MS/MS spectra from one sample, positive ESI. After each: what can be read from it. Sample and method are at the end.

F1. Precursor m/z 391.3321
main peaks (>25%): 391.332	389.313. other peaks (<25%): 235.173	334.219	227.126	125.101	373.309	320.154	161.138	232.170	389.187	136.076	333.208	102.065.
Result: By mass alone: 102.065 C3H8N3O+. No confident formula. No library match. RT = 4.8 min

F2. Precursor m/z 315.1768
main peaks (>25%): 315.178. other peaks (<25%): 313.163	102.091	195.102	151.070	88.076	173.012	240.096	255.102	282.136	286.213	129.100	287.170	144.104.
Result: By mass alone: 102.091 C5H12NO+. No confident formula. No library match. RT = 4.8 min

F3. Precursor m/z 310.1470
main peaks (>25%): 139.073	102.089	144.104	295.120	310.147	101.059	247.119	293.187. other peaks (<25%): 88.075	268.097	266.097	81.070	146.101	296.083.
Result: By mass alone: 101.059 C5H9O2+, 88.075 C4H10NO+, 81.070 C6H9+. No confident formula. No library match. RT = 4.8 min

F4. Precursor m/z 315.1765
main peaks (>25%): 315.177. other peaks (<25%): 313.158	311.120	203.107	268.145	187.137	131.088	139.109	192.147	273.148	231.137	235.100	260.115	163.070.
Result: No confident formula. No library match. RT = 4.8 min

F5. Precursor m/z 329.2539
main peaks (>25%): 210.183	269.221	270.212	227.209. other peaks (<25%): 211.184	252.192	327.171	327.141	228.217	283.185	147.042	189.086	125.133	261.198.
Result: No confident formula. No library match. RT = 4.9 min

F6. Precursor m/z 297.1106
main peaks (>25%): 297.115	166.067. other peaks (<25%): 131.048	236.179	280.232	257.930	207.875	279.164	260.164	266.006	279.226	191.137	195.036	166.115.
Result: No confident formula. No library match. RT = 4.9 min

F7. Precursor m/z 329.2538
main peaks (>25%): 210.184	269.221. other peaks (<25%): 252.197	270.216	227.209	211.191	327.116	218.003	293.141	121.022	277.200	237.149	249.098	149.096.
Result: Formula candidates: C16H33N4O3+ 0.13. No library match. RT = 4.9 min

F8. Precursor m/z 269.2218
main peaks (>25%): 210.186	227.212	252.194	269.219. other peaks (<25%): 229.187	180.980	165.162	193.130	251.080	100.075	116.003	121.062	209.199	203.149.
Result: Tentative composition C15H29N2O2+. RT = 4.9 min

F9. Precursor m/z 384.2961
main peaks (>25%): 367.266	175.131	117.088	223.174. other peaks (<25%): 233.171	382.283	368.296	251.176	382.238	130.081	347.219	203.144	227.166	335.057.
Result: No confident formula. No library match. RT = 5.0 min

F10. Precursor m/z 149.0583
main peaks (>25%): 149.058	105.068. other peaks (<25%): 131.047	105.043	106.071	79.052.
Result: Likely formula C9H8O2 ([M+H]+, ion C9H9O2+). Estimated probability 0.74. RT = 5.1 min.
Annotated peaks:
- 105.068 = C8H9+ (loss of CO2)
- 149.058 = C9H9O2+ precursor

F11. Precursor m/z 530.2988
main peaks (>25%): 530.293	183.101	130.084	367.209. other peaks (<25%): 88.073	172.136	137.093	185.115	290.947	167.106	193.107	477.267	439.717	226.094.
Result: By mass alone: 167.106 C10H15O2+. No confident formula. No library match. RT = 5.1 min

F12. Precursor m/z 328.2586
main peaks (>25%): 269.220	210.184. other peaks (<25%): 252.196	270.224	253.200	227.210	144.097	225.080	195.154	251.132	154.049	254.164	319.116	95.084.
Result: Tentative composition C17H34N3O3+. Estimated probability 0.57. RT = 5.1 min.
Annotated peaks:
- 154.049 = C7H8NO3+
- 210.184 = C13H24NO+
- 227.210 = C13H27N2O+
- 269.220 = C15H29N2O2+ (loss of C2H5NO)

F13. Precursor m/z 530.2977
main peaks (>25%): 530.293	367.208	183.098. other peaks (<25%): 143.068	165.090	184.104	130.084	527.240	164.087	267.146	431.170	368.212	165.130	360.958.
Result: By mass alone: 165.090 C10H13O2+. No confident formula. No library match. RT = 5.1 min

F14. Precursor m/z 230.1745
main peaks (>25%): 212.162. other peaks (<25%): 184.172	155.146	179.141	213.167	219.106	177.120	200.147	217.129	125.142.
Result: Likely formula C12H23NO3 ([M+H]+, ion C12H24NO3+). Estimated probability 0.73. RT = 5.1 min.
Annotated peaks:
- 212.162 = C12H22NO2+ (loss of H2O)

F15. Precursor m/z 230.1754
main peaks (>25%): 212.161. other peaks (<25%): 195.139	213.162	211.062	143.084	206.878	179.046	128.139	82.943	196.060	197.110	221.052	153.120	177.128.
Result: Composition C12H24NO3+; not identified further. This scan alone may not settle the call. RT = 5.1 min

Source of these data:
Organism listed for the study: Sediment community
Acquired on: maXis
Method: maXis
Material: sediment extract
Project: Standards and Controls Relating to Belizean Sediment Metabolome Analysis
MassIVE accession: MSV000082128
